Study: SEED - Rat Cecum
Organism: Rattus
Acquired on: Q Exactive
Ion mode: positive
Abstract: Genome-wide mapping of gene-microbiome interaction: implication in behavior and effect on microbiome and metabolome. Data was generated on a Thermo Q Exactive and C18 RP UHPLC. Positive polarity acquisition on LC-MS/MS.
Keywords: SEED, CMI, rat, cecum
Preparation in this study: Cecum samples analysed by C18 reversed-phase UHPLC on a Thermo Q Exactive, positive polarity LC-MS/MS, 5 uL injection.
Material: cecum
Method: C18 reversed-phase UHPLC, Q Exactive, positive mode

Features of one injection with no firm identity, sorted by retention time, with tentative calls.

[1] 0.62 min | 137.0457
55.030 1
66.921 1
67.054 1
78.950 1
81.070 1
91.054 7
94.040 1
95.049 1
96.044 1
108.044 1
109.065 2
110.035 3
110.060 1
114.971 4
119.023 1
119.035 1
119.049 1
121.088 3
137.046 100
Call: Composition C5H5N4O+; not identified further.

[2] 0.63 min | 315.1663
84.081 3
84.909 3
114.066 100 C4H8N3O+
166.062 12 C7H8N3O2+
172.097 4
227.962 3
297.156 4 C13H21N4O4+
Call: Ion C13H23N4O5+, likely [M+H]+ of C13H22N4O5; structure open.

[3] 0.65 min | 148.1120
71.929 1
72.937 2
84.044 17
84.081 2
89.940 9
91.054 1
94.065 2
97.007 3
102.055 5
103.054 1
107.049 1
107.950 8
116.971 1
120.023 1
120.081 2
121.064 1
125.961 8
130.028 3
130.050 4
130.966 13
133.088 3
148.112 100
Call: Best ion formula, uncertain: C10H14N+. Another ion of the same compound would help confirm this.

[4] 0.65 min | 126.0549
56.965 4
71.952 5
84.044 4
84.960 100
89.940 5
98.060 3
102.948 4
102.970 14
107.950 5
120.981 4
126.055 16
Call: Composition C6H8NO2+; not identified further. A better scan would help confirm this. Some main peaks are unassigned, so the spectrum may be mixed.

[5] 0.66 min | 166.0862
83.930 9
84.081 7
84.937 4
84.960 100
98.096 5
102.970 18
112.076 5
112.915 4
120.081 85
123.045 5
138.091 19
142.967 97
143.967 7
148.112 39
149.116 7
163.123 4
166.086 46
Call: Composition C9H12NO2+; not identified further. Some main peaks are unassigned, so the spectrum may be mixed.

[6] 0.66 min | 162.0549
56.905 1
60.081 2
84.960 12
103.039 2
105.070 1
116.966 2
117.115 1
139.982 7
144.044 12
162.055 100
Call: Composition C9H8NO2+; not identified further.

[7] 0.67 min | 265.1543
63.982 3
81.882 3
101.059 4 C5H9O2+
105.070 5 C8H9+
165.102 29 C9H13N2O+
182.128 15
265.154 100 C14H21N2O3+ (precursor)
Call: Composition C14H21N2O3+; not identified further. A better scan would help confirm this.

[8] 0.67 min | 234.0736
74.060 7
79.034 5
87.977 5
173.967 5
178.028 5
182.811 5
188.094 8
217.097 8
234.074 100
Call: Best ion formula, uncertain: C10H13NNaO4+. Another ion of the same compound would help confirm this.

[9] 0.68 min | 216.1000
93.070 4
96.044 25 C5H6NO+
121.065 100 C8H9O+
122.068 5
138.091 4
152.107 3
198.112 12
216.102 13 C13H14NO2+ (precursor)
Call: Ion C13H14NO2+, likely [M+H]+ of C13H13NO2; structure open.

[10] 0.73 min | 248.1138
84.960 8
148.087 7 C8H10N3+
153.836 5
230.102 7 C11H12N5O+
248.114 100 C11H14N5O2+ (precursor)
Call: Ion C11H14N5O2+, likely [M+H]+ of C11H13N5O2; structure open. A better scan would help confirm this.

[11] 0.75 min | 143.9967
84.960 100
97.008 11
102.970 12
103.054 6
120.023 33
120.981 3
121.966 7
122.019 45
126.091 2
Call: Reads as inorganic or metal-containing ion. A better scan would help confirm this.

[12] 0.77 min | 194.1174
58.066 18 C3H8N+
107.049 3 C7H7O+
111.969 2
135.044 65 C8H7O2+
136.047 2
166.086 2
194.117 100 C11H16NO2+ (precursor)
Call: [M]+ of C11H16NO2; best candidate, uncertain: (4-carboxyphenyl)methyl-trimethylazanium, C[N+](C)(C)Cc1ccc(C(=O)O)cc1.
Structure candidates for C11H16NO2 [M]+, most likely first: (4-carboxyphenyl)methyl-trimethylazanium, C[N+](C)(C)Cc1ccc(C(=O)O)cc1, p=0.58 | (3-carboxyphenyl)methyl-trimethylazanium, C[N+](C)(C)Cc1cccc(C(=O)O)c1, p=0.06 | none of these, p=0.36

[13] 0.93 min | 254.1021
55.055 14 C4H7+
83.049 11 C5H7O+
101.060 35 C5H9O2+
105.070 29 C8H9+
112.039 6 C5H6NO2+
140.034 100 C6H6NO3+
154.050 92 C7H8NO3+
160.075 4 C10H10NO+
195.787 3
236.128 50
254.102 12 C12H16NO5+ (precursor)
Call: Ion C12H16NO5+, likely [M+H]+ of C12H15NO5; structure open.

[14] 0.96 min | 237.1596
101.060 6 C5H9O2+
105.070 29 C8H9+
137.107 24 C8H13N2+
190.122 5 C12H16NO+
218.093 4
237.160 100 C13H21N2O2+ (precursor)
Call: Composition C13H21N2O2+; not identified further. A better scan would help confirm this.

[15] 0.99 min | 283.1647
55.055 3 C4H7+
83.060 16 C4H7N2+
101.060 5 C5H9O2+
183.113 24 C9H15N2O2+
283.165 100 C14H23N2O4+ (precursor)
Call: Best ion formula, uncertain: C14H23N2O4+.
Structure candidates for C14H23N2O4 [M]+, most likely first: Cc1n(CCCCC(=O)O)cc[n+]1CCCCC(=O)O (in silico), p=0.16 | none of these, p=0.84

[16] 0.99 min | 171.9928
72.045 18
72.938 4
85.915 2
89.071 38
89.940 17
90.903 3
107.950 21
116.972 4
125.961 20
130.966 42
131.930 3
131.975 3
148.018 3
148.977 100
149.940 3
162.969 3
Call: Reads as inorganic or metal-containing ion.

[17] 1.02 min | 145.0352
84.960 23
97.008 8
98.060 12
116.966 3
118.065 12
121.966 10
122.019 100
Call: Formula: undetermined. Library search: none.

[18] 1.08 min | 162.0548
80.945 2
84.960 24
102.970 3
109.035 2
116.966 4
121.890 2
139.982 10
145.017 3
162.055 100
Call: Reads as metal adduct ion.

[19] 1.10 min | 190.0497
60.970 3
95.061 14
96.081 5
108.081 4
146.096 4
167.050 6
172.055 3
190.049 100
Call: Composition C10H8NO3+; not identified further. A better scan would help confirm this.

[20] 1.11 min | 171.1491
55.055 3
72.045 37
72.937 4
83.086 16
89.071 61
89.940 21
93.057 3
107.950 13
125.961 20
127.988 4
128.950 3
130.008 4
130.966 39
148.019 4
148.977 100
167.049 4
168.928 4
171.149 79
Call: Best ion formula, uncertain: C9H19N2O+.

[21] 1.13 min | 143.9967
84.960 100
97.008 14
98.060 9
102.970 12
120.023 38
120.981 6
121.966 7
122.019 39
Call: Reads as inorganic or metal-containing ion. A better scan would help confirm this.

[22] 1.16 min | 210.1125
69.070 5 C5H9+
71.083 5
96.044 88 C5H6NO+
123.101 5
149.022 6
187.010 6
210.112 100 C11H16NO3+ (precursor)
Call: Ion C11H16NO3+, likely [M+H]+ of C11H15NO3; structure open.
